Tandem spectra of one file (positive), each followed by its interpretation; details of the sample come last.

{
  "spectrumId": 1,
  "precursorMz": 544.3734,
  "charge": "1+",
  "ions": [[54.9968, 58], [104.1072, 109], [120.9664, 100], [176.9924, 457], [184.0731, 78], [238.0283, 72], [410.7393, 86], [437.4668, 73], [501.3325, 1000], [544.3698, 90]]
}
A weak lead: LPE O-22:1, C27H56NO6P, [M+Na]+. (p = 0.59). Retention time: 8.4 min.
Annotated peaks: 104.1072 C5H14NO+ | 176.9924 C3H7NaO5P+ | 501.3325 C25H51NaO6P+ (C2H5N lost) | 544.3698 C27H56NNaO6P+ precursor

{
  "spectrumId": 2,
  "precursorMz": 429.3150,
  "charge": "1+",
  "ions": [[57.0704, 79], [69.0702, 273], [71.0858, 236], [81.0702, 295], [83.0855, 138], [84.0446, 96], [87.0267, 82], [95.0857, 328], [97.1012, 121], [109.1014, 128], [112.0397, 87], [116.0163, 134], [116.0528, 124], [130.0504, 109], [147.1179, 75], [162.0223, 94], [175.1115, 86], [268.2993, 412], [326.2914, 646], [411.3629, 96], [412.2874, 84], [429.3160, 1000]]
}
By mass alone: 130.0504 C5H8NO3+, 112.0397 C5H6NO2+, 109.1014 C8H13+, 97.1012 C7H13+, 95.0857 C7H11+, 84.0446 C4H6NO+, 83.0855 C6H11+, 81.0702 C6H9+, 71.0858 C5H11+, 69.0702 C5H9+, 57.0704 C4H9+. Retention time: 8.5 min.

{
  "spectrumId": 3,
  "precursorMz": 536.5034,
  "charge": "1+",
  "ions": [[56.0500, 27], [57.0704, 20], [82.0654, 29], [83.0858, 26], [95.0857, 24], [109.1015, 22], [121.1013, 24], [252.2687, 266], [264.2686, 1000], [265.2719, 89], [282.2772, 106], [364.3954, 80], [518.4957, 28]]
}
A weak lead: Cer 34:2;O2, C34H65NO3, [M+H]+. (p = 0.63). Retention time: 8.8 min.
Annotated peaks: 252.2687 C17H34N+ | 264.2686 C18H34N+ | 364.3954 C25H50N+

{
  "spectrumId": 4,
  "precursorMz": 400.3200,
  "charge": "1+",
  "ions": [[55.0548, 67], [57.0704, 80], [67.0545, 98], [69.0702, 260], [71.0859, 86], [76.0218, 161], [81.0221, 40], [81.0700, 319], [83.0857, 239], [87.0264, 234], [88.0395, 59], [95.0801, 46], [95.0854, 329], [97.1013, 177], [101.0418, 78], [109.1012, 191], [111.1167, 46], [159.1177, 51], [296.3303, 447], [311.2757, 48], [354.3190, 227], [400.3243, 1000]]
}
By mass alone: 111.1167 C8H15+, 109.1012 C8H13+, 97.1013 C7H13+, 95.0854 C7H11+, 88.0395 C3H6NO2+, 83.0857 C6H11+, 81.0700 C6H9+, 71.0859 C5H11+, 69.0702 C5H9+, 67.0545 C5H7+, 57.0704 C4H9+, 55.0548 C4H7+. Retention time: 8.8 min.

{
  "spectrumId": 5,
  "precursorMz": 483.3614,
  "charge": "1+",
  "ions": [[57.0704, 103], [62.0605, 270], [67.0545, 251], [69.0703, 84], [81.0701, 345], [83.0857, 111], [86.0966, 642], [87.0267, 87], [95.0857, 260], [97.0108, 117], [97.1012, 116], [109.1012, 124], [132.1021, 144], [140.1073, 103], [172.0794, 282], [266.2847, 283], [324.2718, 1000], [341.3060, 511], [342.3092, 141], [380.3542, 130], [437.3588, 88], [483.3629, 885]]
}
C27H51N2O3S+; most likely C27H50N2O3S as [M+H]+. No structure assigned. Likely class: Carboxylic acids and derivatives. (p = 0.82). Retention time: 8.8 min.
Annotated peaks: 57.0704 C4H9+ | 62.0605 C2H8NO+ | 67.0545 C5H7+ | 69.0703 C5H9+ | 81.0701 C6H9+ | 83.0857 C6H11+ | 86.0966 C5H12N+ | 87.0267 C4H7S+ | 95.0857 C7H11+ | 97.0108 C5H5S+ | 97.1012 C7H13+ | 109.1012 C8H13+ | 132.1021 C6H14NO2+ | 140.1073 C8H14NO+ | 172.0794 C8H14NOS+ | 266.2847 C18H36N+ | 324.2718 C20H38NS+ | 341.3060 C21H41O3+ | 483.3629 C27H51N2O3S+ precursor

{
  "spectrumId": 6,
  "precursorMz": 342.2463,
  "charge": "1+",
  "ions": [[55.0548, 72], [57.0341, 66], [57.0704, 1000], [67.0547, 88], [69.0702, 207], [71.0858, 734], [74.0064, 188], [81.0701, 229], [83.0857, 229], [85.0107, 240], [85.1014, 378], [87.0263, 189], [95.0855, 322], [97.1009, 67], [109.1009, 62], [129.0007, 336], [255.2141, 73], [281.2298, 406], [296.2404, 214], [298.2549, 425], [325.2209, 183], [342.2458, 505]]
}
Ion formula probably C19H36NO2S+. (p = 0.82). Retention time: 8.9 min.
Annotated peaks: 55.0548 C4H7+ | 57.0341 C3H5O+ | 57.0704 C4H9+ | 67.0547 C5H7+ | 69.0702 C5H9+ | 71.0858 C5H11+ | 74.0064 C2H4NS+ | 81.0701 C6H9+ | 83.0857 C6H11+ | 85.0107 C4H5S+ | 85.1014 C6H13+ | 87.0263 C4H7S+ | 95.0855 C7H11+ | 97.1009 C7H13+ | 109.1009 C8H13+ | 129.0007 C5H5O2S+ | 255.2141 C16H31S+ (C3H5NO2 lost) | 281.2298 C18H33S+ (CH3NO2 lost) | 296.2404 C18H34NS+ (CH2O2 lost) | 325.2209 C19H33O2S+ (NH3 lost) | 342.2458 C19H36NO2S+ precursor

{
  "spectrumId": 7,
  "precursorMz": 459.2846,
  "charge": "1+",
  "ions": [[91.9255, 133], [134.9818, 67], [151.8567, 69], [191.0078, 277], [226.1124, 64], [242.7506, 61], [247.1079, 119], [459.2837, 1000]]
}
Ion formula probably C22H45NaO6P+. This ion alone may not settle the call. (p = 0.73). Retention time: 8.9 min.
Annotated peaks: 134.9818 CH5NaO4P+ | 191.0078 C4H9NaO5P+ | 247.1079 C9H21NaO4P+ | 459.2837 C22H45NaO6P+ precursor

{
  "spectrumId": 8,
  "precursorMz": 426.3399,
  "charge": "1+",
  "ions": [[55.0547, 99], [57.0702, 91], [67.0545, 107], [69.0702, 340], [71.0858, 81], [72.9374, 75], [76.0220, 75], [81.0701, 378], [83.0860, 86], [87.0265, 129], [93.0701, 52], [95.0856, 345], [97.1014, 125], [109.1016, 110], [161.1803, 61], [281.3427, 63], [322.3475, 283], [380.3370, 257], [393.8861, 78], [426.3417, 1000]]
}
Formula candidates: C25H48NO2S+, score 0.51. Top candidate: [M+H]+ of C25H47NO2S. If C25H48NO2S+: fragment formulas: 322.3475 C22H44N+, 109.1016 C8H13+, 97.1014 C7H13+, 95.0856 C7H11+, 93.0701 C7H9+, 87.0265 C4H7S+, 83.0860 C6H11+, 81.0701 C6H9+, 76.0220 C2H6NS+, 71.0858 C5H11+, 69.0702 C5H9+, 67.0545 C5H7+, 57.0702 C4H9+, 55.0547 C4H7+. Retention time: 9.0 min.

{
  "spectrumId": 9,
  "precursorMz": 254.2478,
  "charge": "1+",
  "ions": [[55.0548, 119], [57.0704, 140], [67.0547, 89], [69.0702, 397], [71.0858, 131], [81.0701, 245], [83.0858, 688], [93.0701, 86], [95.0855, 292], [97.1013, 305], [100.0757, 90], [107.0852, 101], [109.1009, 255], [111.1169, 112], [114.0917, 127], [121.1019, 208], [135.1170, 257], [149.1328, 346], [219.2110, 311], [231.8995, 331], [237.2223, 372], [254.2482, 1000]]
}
C16H32NO+; most likely C16H31NO as [M+H]+. No structure assigned. Likely class: Fatty Acyls. (p = 0.73). Retention time: 9.1 min.
Annotated peaks: 55.0548 C4H7+ | 57.0704 C4H9+ | 67.0547 C5H7+ | 69.0702 C5H9+ | 71.0858 C5H11+ | 81.0701 C6H9+ | 83.0858 C6H11+ | 93.0701 C7H9+ | 95.0855 C7H11+ | 97.1013 C7H13+ | 100.0757 C5H10NO+ | 107.0852 C8H11+ | 109.1009 C8H13+ | 111.1169 C8H15+ | 114.0917 C6H12NO+ | 121.1019 C9H13+ | 135.1170 C10H15+ | 219.2110 C16H27+ (H2O + NH3 lost) | 237.2223 C16H29O+ (NH3 lost) | 254.2482 C16H32NO+ precursor

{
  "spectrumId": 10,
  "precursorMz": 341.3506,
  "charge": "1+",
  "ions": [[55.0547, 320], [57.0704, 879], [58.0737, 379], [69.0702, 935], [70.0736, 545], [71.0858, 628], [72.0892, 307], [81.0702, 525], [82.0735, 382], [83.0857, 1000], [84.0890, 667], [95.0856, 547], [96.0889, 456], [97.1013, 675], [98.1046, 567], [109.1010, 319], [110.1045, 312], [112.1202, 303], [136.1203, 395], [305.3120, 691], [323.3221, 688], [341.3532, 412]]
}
By mass alone: 109.1010 C8H13+, 97.1013 C7H13+, 95.0856 C7H11+, 83.0857 C6H11+, 81.0702 C6H9+, 71.0858 C5H11+, 69.0702 C5H9+, 57.0704 C4H9+, 55.0547 C4H7+. Retention time: 9.1 min.

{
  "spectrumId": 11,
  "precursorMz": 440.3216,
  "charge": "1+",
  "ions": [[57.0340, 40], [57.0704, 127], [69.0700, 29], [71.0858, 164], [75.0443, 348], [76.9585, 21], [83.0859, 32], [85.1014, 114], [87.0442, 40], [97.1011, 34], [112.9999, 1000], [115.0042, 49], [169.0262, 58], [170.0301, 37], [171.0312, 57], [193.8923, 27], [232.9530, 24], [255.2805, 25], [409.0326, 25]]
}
By mass alone: 85.1014 C6H13+, 75.0443 C3H7O2+, 71.0858 C5H11+, 57.0704 C4H9+. Retention time: 9.1 min.

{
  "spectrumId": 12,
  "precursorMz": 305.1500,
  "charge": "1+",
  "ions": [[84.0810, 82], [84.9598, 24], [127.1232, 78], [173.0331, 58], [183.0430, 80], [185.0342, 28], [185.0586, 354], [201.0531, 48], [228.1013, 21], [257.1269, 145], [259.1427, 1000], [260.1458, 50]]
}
By mass alone: 127.1232 C7H15N2+, 84.0810 C5H10N+. Retention time: 12.0 min.

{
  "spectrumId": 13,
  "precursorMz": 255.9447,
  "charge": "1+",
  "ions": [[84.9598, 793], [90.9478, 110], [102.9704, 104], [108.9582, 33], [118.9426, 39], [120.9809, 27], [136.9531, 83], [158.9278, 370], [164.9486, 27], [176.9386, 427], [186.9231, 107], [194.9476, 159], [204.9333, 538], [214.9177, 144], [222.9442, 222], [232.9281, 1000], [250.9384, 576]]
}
Reads as inorganic or metal-containing ion. (p = 0.80). Retention time: 12.0 min.

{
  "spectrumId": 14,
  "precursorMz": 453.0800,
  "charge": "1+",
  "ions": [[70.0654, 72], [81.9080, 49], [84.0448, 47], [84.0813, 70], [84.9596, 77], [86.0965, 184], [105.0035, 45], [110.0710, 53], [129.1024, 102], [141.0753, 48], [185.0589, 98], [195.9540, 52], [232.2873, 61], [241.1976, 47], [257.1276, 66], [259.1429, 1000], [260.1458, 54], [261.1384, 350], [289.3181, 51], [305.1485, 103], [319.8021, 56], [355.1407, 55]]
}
By mass alone: 110.0710 C5H8N3+, 86.0965 C5H12N+, 84.0813 C5H10N+, 70.0654 C4H8N+. Often a marker: 86.0965 (leucine or isoleucine immonium); isomers are possible. Retention time: 12.1 min.

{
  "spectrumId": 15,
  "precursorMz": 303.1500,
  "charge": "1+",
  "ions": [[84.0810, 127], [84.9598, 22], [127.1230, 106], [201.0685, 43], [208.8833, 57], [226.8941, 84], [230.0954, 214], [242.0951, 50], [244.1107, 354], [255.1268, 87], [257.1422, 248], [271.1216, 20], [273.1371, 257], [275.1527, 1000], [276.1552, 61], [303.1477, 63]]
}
By mass alone: 127.1230 C7H15N2+, 84.0810 C5H10N+. Retention time: 12.1 min.

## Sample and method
Organism: Mus musculus
MS platform: Q Exactive
Preparation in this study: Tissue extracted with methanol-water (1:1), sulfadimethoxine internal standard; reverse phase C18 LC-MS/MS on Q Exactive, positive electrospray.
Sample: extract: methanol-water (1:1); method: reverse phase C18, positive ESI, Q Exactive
Project: ABX 3D Mouse Plates 1-16
Repository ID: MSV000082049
